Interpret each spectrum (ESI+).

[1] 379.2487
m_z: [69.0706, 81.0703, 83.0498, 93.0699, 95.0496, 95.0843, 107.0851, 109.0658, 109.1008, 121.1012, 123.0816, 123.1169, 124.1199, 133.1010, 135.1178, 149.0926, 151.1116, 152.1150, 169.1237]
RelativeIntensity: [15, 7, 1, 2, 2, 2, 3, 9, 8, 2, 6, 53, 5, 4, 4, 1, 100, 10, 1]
label: ["C5H9+", "C6H9+", null, null, null, null, null, null, "C8H13+", null, null, null, null, null, null, null, null, null, null]
Result: Ion formula probably C22H35O5+. Confidence 0.73. tR 483 s.

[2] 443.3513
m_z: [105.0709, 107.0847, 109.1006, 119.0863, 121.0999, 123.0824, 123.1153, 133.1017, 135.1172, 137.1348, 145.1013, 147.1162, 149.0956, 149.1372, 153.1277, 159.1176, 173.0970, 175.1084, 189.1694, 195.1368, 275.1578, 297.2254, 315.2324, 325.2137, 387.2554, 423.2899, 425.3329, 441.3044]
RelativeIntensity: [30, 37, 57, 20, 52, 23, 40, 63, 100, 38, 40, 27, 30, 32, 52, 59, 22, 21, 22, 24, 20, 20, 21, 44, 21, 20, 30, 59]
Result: Ranked ion formulas (unconfirmed): C29H47O3+ (53% of fragment height). If C29H47O3+: assigned ions: 315.2324 C21H31O2+, 195.1368 C12H19O2+, 159.1176 C12H15+, 147.1162 C11H15+, 145.1013 C11H13+, 119.0863 C9H11+, 109.1006 C8H13+, 107.0847 C8H11+. tR 487 s.

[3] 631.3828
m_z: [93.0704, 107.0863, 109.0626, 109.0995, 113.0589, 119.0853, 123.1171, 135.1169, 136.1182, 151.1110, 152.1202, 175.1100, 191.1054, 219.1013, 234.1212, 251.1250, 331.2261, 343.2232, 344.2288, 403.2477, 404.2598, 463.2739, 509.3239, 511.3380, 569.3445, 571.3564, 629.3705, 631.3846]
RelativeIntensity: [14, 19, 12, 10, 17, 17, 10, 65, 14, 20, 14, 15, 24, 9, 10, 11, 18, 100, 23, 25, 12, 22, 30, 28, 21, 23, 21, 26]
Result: By mass alone: 119.0853 C9H11+, 107.0863 C8H11+, 93.0704 C7H9+. tR 497 s.

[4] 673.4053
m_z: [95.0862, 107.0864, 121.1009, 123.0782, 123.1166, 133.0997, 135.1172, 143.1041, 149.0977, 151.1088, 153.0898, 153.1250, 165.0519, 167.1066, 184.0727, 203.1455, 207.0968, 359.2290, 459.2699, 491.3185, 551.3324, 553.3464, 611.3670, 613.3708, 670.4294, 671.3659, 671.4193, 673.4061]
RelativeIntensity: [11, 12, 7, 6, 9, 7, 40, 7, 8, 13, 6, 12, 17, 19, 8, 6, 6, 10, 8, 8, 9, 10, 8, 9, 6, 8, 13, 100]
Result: By mass alone: 107.0864 C8H11+, 95.0862 C7H11+. tR 497 s.

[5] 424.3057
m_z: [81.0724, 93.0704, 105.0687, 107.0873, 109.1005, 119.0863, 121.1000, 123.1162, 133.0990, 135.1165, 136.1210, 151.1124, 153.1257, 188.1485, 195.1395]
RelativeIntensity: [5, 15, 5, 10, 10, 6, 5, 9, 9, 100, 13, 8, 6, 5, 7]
label: [null, "C7H9+", null, null, "C8H13+", "C9H11+", null, null, null, null, null, null, null, null, null]
Result: Ion formula probably C24H42NO5+. Confidence 0.65. tR 502 s.

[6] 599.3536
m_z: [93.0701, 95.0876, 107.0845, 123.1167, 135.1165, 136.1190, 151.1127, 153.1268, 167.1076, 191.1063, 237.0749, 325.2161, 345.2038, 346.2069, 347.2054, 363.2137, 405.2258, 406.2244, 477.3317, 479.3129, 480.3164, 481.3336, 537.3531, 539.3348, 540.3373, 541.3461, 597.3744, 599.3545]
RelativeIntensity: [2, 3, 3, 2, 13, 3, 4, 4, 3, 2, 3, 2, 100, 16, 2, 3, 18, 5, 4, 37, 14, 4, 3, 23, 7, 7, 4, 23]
label: [null, null, null, null, null, null, null, null, null, null, null, null, null, null, null, null, null, null, null, null, null, null, null, null, null, "C31H50NaO6+", null, "C33H52NaO8+ (precursor)"]
Result: C33H52NaO8+; most likely C33H52O8 as [M+Na]+. No structure assigned. Confidence 0.76. tR 505 s.

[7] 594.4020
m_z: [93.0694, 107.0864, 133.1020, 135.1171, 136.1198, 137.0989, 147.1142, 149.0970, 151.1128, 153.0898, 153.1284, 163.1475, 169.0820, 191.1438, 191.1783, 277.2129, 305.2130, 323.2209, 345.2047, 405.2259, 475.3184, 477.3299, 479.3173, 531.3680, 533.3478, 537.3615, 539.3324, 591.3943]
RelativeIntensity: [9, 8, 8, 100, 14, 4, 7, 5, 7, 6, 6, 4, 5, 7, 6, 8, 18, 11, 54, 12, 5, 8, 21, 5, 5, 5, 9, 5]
label: ["C7H9+", null, null, null, null, null, null, null, null, null, null, "C12H19+", null, "C13H19O+", "C14H23+", null, "C22H27N+•", "C19H31O4+", "C21H29O4+", "C23H33O6+", "C32H43O3+", null, "C31H43O4+", "C32H51O6+", "C31H49O7+", null, null, null]
Result: Ion formula probably C33H56NO8+. Confidence 0.52. tR 506 s.
Candidates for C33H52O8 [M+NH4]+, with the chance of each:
  calcidiol 3-O-(beta-glucuronide), C=C1CCC(OC2OC(C(=O)O)C(O)C(O)C2O)CC1=CC=C1CCCC2(C)C1CCC2C(C)CCCC(C)(C)O (0.14)
  other (0.86)

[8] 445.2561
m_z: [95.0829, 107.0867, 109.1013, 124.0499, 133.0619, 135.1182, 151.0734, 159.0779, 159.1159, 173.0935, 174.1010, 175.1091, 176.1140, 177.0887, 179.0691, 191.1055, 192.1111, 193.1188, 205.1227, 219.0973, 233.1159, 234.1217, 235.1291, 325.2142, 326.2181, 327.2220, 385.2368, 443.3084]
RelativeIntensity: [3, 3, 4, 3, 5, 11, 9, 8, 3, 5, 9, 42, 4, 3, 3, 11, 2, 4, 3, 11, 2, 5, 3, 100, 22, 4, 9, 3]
label: [null, null, "C8H13+", null, "C7H10NaO+", null, "C7H12NaO2+", "C9H12NaO+", null, "C10H14NaO+", null, "C10H16NaO+", null, null, null, "C12H15O2+", null, "C10H18NaO2+", null, null, null, null, null, null, null, null, "C24H33O4+", null]
Result: C24H38NaO6+; most likely C24H38O6 as [M+Na]+. No structure assigned. Class: Prenol lipids. Confidence 0.89. tR 509 s.

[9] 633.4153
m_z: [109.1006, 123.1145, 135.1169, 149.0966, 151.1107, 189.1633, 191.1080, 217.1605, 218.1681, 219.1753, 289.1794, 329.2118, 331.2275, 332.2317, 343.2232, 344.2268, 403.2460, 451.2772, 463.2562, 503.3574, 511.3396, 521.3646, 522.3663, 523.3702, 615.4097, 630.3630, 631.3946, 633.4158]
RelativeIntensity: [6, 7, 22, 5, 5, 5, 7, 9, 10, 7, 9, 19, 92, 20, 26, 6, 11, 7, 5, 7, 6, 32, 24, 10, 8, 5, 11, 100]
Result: By mass alone: 109.1006 C8H13+. tR 510 s.

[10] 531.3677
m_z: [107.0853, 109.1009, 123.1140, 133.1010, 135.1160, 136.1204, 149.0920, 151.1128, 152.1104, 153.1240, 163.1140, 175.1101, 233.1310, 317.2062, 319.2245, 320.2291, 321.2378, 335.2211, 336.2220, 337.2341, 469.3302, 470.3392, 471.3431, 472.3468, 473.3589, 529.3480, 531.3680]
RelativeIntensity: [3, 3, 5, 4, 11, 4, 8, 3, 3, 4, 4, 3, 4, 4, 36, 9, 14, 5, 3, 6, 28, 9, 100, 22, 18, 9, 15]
label: [null, null, null, null, null, null, null, null, null, null, null, null, null, null, null, null, "C18H34NaO3+", "C20H31O4+", null, "C18H34NaO4+", null, null, "C28H48NaO4+", null, null, null, "C30H52NaO6+ (precursor)"]
Result: C30H52NaO6+; most likely C30H52O6 as [M+Na]+. No structure assigned. Confidence 0.86. tR 528 s.

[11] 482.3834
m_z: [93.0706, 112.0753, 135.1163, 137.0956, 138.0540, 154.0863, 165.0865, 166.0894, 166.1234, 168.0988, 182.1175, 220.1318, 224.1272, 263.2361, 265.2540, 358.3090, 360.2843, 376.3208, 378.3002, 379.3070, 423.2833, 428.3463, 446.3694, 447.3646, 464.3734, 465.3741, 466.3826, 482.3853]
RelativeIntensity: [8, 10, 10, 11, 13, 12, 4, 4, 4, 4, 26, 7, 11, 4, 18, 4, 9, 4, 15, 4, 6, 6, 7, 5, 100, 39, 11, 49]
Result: Losses from the precursor: H2O to 464.3734. By mass alone: 154.0863 C8H12NO2+, 93.0706 C7H9+. tR 542 s.

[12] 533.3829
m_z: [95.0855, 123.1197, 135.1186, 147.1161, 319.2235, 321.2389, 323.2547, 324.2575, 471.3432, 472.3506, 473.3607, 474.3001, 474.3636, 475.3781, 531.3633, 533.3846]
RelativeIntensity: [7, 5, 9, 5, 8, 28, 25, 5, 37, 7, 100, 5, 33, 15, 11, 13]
label: ["C7H11+", null, null, "C11H15+", "C18H32NaO3+", "C18H34NaO3+", "C18H36NaO3+", null, "C28H48NaO4+", null, null, null, null, "C30H51O4+", null, "C30H54NaO6+ (precursor)"]
Result: Ion formula probably C30H54NaO6+. Confidence 0.66. tR 547 s.

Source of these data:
Source given for the study: food metagenome
MS platform: maXis
This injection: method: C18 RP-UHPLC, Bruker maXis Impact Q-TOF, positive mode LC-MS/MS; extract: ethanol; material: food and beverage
Project: Global Foodomics dataset 3500
